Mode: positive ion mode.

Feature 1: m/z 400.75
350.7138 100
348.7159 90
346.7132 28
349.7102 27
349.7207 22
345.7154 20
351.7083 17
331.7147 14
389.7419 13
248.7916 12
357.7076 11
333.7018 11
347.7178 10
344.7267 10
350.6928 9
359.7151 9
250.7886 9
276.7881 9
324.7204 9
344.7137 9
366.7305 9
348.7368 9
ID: Reads as inorganic or metal-containing ion. Elutes at 1962 s.

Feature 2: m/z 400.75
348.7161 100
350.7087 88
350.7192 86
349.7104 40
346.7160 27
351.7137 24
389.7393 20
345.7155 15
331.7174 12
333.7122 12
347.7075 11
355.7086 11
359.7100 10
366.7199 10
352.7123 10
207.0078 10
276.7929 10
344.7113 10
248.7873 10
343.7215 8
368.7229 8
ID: Reads as inorganic or metal-containing ion. Elutes at 1963 s.

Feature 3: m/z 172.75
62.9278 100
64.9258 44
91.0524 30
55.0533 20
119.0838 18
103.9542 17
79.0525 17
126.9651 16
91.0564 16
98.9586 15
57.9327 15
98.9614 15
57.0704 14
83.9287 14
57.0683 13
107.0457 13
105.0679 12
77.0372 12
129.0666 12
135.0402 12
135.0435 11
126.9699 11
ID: Formula: undetermined. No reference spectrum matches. Elutes at 1964 s.

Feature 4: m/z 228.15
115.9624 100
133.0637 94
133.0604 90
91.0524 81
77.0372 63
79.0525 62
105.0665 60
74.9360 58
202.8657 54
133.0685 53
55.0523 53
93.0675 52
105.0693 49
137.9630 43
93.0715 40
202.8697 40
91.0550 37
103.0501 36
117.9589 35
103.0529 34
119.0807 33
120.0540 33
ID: Formula: undetermined. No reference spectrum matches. Elutes at 1964 s.

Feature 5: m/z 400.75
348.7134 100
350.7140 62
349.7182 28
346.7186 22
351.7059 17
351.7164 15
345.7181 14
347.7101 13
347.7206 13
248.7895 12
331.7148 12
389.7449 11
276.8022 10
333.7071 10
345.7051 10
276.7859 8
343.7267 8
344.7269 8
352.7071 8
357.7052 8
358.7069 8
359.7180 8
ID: Reads as inorganic or metal-containing ion. Elutes at 1964 s.

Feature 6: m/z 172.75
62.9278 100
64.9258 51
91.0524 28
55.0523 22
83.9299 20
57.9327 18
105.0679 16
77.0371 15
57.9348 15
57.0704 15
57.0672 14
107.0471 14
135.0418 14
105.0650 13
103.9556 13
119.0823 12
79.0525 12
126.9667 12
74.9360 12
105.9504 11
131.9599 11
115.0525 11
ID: Formula: undetermined. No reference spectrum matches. Elutes at 1964 s.

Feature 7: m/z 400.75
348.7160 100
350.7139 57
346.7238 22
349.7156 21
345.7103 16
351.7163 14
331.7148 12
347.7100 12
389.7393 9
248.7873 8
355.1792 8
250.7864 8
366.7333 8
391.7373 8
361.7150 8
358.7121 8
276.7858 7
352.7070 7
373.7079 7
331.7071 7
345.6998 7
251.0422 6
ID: Reads as inorganic or metal-containing ion. Elutes at 1965 s.

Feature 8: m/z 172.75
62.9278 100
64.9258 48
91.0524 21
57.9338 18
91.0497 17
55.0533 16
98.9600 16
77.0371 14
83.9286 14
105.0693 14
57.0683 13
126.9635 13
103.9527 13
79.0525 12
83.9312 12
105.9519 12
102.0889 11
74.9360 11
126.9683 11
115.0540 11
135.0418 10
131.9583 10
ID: Formula: undetermined. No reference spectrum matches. Elutes at 1965 s.

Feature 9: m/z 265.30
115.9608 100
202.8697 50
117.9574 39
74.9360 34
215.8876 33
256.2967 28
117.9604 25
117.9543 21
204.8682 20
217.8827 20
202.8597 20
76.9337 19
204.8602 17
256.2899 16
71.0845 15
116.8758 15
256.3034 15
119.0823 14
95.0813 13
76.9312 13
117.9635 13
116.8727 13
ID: Formula: undetermined. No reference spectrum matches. Elutes at 1965 s.

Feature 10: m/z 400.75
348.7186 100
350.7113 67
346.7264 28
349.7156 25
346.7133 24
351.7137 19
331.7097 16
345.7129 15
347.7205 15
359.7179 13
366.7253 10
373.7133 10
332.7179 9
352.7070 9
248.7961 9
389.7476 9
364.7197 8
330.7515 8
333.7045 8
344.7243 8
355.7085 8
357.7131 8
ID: Reads as inorganic or metal-containing ion. Elutes at 1965 s.

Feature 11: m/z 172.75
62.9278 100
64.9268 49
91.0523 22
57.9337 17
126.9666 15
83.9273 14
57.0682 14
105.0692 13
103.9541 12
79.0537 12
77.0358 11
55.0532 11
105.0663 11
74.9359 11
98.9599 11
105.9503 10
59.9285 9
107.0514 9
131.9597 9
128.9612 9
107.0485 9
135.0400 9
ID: Formula: undetermined. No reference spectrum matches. Elutes at 1966 s.

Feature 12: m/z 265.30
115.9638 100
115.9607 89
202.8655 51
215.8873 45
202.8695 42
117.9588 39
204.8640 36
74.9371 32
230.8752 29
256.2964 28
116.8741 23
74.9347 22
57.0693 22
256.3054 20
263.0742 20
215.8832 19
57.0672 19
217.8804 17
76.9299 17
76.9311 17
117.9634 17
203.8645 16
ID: Formula: undetermined. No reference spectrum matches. Elutes at 1966 s.

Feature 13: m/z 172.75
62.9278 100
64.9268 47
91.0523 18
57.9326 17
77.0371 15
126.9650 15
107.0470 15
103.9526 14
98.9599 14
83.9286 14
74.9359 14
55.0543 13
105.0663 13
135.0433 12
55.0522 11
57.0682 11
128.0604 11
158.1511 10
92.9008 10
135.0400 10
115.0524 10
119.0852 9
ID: Formula: undetermined. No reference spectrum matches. Elutes at 1966 s.

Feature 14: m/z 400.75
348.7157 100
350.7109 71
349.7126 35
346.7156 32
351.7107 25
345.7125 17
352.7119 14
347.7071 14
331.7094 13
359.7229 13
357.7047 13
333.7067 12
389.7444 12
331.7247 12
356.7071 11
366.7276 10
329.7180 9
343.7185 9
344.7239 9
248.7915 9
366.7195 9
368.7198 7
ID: Reads as inorganic or metal-containing ion. Elutes at 1967 s.

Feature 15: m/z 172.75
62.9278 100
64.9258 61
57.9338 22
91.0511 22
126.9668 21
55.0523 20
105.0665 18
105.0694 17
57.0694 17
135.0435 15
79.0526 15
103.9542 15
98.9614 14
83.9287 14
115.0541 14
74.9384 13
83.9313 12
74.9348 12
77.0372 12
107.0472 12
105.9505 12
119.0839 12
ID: Formula: undetermined. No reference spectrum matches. Elutes at 1967 s.

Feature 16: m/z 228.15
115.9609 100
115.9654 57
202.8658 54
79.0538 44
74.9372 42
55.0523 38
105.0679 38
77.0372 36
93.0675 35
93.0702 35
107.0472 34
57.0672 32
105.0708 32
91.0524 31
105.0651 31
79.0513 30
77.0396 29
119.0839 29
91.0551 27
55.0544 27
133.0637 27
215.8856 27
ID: Low-mass fragments fit 93.0702 C7H9+, 55.0544 C4H7+. Formula: undetermined. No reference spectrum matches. Elutes at 1967 s.

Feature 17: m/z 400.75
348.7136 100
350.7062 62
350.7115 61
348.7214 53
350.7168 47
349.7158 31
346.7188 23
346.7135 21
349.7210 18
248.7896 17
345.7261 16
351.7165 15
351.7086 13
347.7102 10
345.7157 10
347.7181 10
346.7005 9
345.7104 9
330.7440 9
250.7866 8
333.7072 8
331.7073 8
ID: Reads as inorganic or metal-containing ion. This scan alone may not settle the call. Elutes at 1967 s.

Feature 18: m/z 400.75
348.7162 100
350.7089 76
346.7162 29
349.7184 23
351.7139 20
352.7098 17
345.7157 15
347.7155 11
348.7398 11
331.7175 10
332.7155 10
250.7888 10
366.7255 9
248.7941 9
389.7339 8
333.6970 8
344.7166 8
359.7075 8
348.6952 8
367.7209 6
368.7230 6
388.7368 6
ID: Reads as inorganic or metal-containing ion. Elutes at 1968 s.

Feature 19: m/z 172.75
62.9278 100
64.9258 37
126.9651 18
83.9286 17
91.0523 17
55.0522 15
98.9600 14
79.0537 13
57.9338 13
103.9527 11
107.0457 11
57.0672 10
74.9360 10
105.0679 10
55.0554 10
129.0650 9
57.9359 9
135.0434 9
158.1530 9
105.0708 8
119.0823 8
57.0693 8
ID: Formula: undetermined. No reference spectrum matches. Elutes at 1968 s.

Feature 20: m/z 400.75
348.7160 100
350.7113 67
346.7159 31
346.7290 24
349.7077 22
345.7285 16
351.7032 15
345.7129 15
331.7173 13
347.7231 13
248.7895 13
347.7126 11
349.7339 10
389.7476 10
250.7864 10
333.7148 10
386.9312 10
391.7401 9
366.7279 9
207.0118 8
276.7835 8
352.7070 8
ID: Reads as inorganic or metal-containing ion. Elutes at 1969 s.

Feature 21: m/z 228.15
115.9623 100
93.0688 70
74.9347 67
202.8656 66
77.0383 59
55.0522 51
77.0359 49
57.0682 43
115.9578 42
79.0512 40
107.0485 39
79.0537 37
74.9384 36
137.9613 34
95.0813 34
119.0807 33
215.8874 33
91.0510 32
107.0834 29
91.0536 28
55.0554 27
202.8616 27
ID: Low-mass fragments fit 77.0383 C6H5+. Formula: undetermined. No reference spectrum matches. Elutes at 1970 s.

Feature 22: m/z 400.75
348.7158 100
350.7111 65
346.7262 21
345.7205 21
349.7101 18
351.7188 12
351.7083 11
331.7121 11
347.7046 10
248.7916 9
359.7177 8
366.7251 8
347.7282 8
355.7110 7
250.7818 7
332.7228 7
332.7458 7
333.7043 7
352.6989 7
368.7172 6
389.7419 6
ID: Reads as inorganic or metal-containing ion. Elutes at 1970 s.

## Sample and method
Organism listed for the study: Water
Study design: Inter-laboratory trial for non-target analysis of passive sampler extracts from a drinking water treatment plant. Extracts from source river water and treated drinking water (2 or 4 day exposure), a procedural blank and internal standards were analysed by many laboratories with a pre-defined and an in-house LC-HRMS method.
Material: drinking water passive sampler extract
Method: in-house method, reversed-phase LC-HRMS
Tags: Network
MassIVE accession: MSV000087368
